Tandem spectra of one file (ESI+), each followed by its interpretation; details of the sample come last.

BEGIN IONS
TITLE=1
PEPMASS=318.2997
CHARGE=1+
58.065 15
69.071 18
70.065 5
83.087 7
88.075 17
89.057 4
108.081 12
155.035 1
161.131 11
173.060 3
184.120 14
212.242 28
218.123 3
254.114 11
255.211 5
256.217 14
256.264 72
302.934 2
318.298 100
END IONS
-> Ion C18H40NO3+, likely [M+H]+ of C18H39NO3; structure open. Estimated probability 0.73. Observed at 7.6 min.
Assigned peaks: 318.298 C18H40NO3+ (precursor); 256.264 C16H34NO+ (C2H6O2 lost); 108.081 C7H10N+; 88.075 C4H10NO+; 70.065 C4H8N+; 58.065 C3H8N+

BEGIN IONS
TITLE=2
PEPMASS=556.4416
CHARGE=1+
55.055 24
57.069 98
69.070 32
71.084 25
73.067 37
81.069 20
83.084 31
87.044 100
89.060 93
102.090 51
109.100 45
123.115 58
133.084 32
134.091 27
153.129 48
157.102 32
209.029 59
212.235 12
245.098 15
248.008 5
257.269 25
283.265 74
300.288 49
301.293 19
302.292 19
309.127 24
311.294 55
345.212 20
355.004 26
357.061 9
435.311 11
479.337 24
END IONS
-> Best ion formula, uncertain: C28H62NO9+. Observed at 7.7 min.

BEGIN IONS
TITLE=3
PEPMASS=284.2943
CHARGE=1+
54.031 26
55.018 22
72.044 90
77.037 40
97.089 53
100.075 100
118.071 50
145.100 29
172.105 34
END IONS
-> Best ion formula, uncertain: C18H38NO+. Estimated probability 0.82. Observed at 7.7 min.
Assigned peaks: 100.075 C5H10NO+ (C13H28 lost); 72.044 C3H6NO+; 55.018 C3H3O+

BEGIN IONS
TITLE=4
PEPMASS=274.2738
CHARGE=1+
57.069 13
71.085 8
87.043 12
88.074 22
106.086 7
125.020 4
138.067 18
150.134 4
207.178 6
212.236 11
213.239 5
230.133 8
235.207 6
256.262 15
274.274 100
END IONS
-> Ion formula C16H36NO2+; adduct and structure open. Observed at 7.7 min.

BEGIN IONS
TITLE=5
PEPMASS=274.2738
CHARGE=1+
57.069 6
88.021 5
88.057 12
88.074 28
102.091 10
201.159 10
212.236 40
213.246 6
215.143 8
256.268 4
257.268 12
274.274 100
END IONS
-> Ion formula C16H36NO2+; adduct and structure open. Observed at 7.7 min.

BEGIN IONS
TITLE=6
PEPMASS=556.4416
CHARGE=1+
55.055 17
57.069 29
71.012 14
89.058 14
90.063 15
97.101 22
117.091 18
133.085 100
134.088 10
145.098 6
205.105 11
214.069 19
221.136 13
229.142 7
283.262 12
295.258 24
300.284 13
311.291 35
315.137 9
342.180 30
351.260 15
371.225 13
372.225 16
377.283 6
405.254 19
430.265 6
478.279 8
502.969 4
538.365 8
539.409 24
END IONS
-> Ion C28H62NO9+, likely [M+NH4]+ of C28H58O9; structure open. Observed at 7.7 min.

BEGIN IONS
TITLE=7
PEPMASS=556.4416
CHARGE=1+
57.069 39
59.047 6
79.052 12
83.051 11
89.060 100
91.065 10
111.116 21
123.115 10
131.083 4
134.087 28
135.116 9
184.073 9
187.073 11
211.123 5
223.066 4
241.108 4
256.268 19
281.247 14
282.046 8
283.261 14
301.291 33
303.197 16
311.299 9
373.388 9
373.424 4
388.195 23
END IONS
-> Ion C28H62NO9+, likely [M+NH4]+ of C28H58O9; structure open. Class: Organooxygen compounds. Estimated probability 0.90. Observed at 7.7 min.
Assigned peaks: 303.197 C19H27O3+; 281.247 C18H33O2+; 135.116 C10H15+; 111.116 C8H15+; 89.060 C4H9O2+; 57.069 C4H9+
Possible structures for C28H58O9 [M+NH4]+ (probability): Octaethylene glycol monododecyl ether, CCCCCCCCCCCCOCCOCCOCCOCCOCCOCCOCCOCCO, p=0.50; CCCCCCCCOCCOCCOCCOCCOCCOCCOCCOCCOCCCC, p=0.04; CCCCCCOCCOCCOCCOCCOCCOCCOCCOCCOCCCCCC, p=0.04; CCCCCCCCCCCCC(O)COCCOCCOCCOCCOCCOCCOCCO, p=0.04; something else, p=0.38

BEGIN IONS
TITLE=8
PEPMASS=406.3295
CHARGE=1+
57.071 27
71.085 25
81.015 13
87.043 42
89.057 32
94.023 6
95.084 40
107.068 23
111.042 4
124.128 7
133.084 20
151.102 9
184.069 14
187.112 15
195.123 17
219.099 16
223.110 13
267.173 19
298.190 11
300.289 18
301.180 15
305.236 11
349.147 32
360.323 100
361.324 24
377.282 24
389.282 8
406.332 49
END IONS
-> Best ion formula, uncertain: C23H45NNaO3+. This ion alone may not settle the call. Observed at 7.7 min.

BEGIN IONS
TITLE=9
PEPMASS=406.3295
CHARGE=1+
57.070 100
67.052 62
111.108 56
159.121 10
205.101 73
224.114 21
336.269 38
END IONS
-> Best ion formula, uncertain: C23H45NNaO3+. This ion alone may not settle the call. Observed at 7.7 min.

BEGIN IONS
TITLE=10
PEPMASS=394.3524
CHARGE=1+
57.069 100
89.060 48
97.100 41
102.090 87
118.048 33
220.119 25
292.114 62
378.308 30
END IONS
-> Best ion formula, uncertain: C21H48NO5+. A better scan would help confirm this. Estimated probability 0.72. Observed at 7.7 min.
Assigned peaks: 97.100 C7H13+; 57.069 C4H9+

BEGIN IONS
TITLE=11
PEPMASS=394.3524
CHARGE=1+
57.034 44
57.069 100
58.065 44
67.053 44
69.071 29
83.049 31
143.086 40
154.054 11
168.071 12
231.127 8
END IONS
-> Best ion formula, uncertain: C21H48NO5+. A better scan would help confirm this. Estimated probability 0.72. Observed at 7.7 min.
Assigned peaks: 83.049 C5H7O+; 57.069 C4H9+; 57.034 C3H5O+

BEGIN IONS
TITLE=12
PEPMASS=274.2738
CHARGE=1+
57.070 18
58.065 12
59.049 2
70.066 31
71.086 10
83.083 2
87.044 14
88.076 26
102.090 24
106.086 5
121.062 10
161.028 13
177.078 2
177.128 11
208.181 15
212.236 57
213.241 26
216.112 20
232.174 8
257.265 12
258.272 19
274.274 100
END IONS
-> [M+H]+ of C16H35NO2; a weak lead is Lauryldiethanolamine, CCCCCCCCCCCCN(CCO)CCO or something close to it. Estimated probability 0.61. Observed at 7.7 min.
Assigned peaks: 274.274 C16H36NO2+ (precursor); 212.236 C14H30N+ (C2H6O2 lost); 106.086 C4H12NO2+ (C12H24 lost); 102.090 C5H12NO+ (C11H24O lost); 88.076 C4H10NO+ (C12H26O lost); 87.044 C4H7O2+ (C12H29N lost); 71.086 C5H11+; 70.066 C4H8N+; 58.065 C3H8N+; 57.070 C4H9+
Possible structures (probability): Lauryldiethanolamine, CCCCCCCCCCCCN(CCO)CCO as [M+H]+, p=0.44; Palmitic acid, CCCCCCCCCCCCCCCC(=O)O as [M+NH4]+, p=0.33; something else, p=0.23

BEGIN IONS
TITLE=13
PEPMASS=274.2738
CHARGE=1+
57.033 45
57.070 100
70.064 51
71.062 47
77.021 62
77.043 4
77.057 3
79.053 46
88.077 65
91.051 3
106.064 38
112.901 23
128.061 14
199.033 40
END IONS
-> Ion C16H36NO2+, likely [M+H]+ of C16H35NO2; structure open. Observed at 7.7 min.

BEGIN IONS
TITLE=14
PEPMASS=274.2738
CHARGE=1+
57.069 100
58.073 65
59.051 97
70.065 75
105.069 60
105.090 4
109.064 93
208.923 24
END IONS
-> Ion formula C16H36NO2+; adduct and structure open. Observed at 7.7 min.

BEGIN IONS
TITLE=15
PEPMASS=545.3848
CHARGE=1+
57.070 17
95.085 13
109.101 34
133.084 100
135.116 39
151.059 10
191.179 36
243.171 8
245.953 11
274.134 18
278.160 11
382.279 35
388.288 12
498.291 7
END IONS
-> Low-mass fragments fit 135.116 C10H15+, 109.101 C8H13+, 95.085 C7H11+, 57.070 C4H9+. Observed at 7.8 min.

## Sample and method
Sample origin: Tunicata
MS platform: 6545 Q-TOF LC/MS
Preparation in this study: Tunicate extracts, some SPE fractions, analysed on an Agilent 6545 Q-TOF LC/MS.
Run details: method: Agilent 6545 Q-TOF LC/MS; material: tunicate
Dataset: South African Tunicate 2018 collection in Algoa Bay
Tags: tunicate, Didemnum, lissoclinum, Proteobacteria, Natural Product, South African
